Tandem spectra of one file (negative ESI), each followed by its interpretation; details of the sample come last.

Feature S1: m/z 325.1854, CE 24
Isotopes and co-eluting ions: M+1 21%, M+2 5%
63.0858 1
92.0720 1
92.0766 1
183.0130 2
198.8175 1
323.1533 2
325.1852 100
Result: Ion C18H29O3S-, likely [M-H]- of C18H30O3S; structure open. RT = 14.9 min

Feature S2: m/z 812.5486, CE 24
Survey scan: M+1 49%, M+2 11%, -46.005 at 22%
61.9869 13
92.0756 4
279.2338 23 C18H31O2-
280.2367 5
281.2496 100 C18H33O2-
282.2534 16
283.2650 30 C18H35O2-
284.2678 8
303.2339 8 C20H31O2-
305.2507 7
349.2763 5 C22H37O3-
480.3111 5 C23H47NO7P-
744.5552 21
745.5566 9
Result: Tentative composition C44H79NO10P-. Estimated probability 0.65. RT = 14.9 min

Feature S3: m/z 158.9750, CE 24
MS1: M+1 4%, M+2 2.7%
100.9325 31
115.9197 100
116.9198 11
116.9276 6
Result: Reads as inorganic or metal-containing ion. Estimated probability 0.80. RT = 15.0 min

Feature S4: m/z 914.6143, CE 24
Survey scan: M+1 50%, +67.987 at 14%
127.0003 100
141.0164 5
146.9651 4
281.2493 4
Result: Composition C47H90NNaO12P-; not identified further. Another ion of the same compound would help confirm this. RT = 15.0 min

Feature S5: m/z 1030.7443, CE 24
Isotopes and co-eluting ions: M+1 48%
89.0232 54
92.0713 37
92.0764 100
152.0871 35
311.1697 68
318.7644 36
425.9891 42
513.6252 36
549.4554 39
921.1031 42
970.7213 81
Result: Tentative composition C56H104NO15-. Much of the strong signal is not assigned to this ion. RT = 15.0 min

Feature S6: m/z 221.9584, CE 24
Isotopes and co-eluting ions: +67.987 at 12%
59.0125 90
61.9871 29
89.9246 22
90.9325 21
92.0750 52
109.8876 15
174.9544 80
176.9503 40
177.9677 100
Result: Reads as inorganic or metal-containing ion. Estimated probability 0.80. RT = 15.0 min

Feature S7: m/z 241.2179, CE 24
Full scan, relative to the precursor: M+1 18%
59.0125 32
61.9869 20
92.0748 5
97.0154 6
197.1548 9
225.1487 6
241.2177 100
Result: Composition C15H29O2-; not identified further. Possibly formed in the source. RT = 15.0 min

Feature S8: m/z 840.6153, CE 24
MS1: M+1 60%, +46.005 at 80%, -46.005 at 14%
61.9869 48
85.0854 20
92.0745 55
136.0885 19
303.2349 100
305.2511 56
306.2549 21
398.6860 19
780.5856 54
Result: Tentative composition C47H87NO9P-. This scan alone may not settle the call. RT = 15.1 min

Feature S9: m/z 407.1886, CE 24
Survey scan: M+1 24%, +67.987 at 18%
68.9408 13
71.0170 13
236.7540 16
266.1189 16
325.1852 98 C18H29O3S-
339.2003 100 C19H31O3S-
Result: Tentative composition C20H32NaO5S-. Another ion of the same compound would help confirm this. Estimated probability 0.55. RT = 15.1 min

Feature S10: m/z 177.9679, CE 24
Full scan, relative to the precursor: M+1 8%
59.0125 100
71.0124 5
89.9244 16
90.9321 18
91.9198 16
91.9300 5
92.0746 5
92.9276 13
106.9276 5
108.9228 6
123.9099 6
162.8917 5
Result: Reads as inorganic or metal-containing ion. Estimated probability 0.80. RT = 15.1 min

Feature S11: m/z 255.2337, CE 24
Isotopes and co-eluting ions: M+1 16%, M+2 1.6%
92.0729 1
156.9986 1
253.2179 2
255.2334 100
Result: Tentative composition C16H31O2-. Possibly formed in the source. RT = 15.1 min

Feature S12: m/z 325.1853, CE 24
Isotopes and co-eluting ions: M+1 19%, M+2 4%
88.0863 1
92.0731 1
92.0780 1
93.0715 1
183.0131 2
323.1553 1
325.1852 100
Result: Ion C18H29O3S-, likely [M-H]- of C18H30O3S; structure open. RT = 15.1 min

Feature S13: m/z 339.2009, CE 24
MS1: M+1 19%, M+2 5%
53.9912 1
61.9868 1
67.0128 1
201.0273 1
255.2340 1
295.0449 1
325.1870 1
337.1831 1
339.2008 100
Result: Tentative composition C19H31O3S-. This scan alone may not settle the call. RT = 15.1 min

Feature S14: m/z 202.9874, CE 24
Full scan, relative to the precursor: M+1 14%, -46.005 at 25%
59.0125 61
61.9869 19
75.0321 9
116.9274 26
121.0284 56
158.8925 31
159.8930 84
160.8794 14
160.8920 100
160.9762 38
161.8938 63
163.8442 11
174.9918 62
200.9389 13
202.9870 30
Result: Reads as inorganic or metal-containing ion. Estimated probability 0.80. RT = 15.2 min

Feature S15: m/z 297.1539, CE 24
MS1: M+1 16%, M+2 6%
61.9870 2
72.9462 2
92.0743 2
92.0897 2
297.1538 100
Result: Composition C16H25O3S-; not identified further. This scan alone may not settle the call. RT = 15.2 min

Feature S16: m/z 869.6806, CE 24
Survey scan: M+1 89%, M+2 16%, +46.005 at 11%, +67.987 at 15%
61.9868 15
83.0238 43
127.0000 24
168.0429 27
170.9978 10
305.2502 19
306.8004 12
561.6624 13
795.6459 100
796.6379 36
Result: Tentative composition C49H94N2O8P-. RT = 15.2 min

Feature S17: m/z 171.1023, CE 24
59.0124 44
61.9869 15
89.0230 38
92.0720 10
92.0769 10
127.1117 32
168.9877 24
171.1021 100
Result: Mass differences fit CO2 to 127.1117. The spectrum may be mixed. RT = 15.2 min

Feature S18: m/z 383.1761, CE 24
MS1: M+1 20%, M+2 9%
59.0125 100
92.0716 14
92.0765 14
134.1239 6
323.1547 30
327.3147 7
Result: Mass differences fit C2H4O2 to 323.1547. RT = 15.2 min

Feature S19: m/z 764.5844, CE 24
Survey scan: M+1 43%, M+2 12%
227.2021 6 C14H27O2-
253.2181 7 C16H29O2-
255.2336 100 C16H31O2-
256.2372 15
303.2329 4 C20H31O2-
466.3321 8 C23H49NO6P-
627.5190 4
704.5662 27
705.5638 12
Result: Ion C41H83NO9P-, likely [M+HCOO]- of C40H82NO7P; structure open. Estimated probability 0.95. RT = 15.2 min

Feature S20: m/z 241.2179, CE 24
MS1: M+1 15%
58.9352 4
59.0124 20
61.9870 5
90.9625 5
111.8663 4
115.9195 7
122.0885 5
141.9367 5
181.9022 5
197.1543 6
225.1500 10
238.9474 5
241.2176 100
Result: Composition C15H29O2-; not identified further. Possibly formed in the source. RT = 15.2 min

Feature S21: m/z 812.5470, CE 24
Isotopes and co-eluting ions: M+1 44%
92.0708 4
92.0758 8
152.9947 10
281.2494 100 C18H33O2-
282.2524 15
283.2653 40 C18H35O2-
284.2683 8
305.2482 8
419.2576 13 C21H40O6P-
438.4835 4
480.3094 6 C23H47NO7P-
494.2801 4
523.9346 5
540.2712 4
725.5203 4
744.5543 20
745.5573 11
Result: A weak lead: PE 38:4, C43H78NO8P, [M+HCOO]-. Estimated probability 0.61. RT = 15.3 min

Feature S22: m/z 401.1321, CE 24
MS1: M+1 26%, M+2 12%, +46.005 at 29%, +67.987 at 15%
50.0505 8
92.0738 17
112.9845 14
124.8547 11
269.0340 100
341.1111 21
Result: Mass differences fit C2H4O2 to 341.1111. Formula candidates: C17H26N2O5PS- (51% of fragment height). RT = 15.3 min

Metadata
Organism: Homo sapiens
MS platform: Thermo Q Exactive Orbitrap
Strain: THP1
Material: cultured cells
Genotype: IFITM3 overexpression
Sample metadata: group: THP1 Oe-IFITM3; chromatography: Reversed phase; ACQUITY UPLC HSS T3 (150 x 2.1mm,1.8um)
Data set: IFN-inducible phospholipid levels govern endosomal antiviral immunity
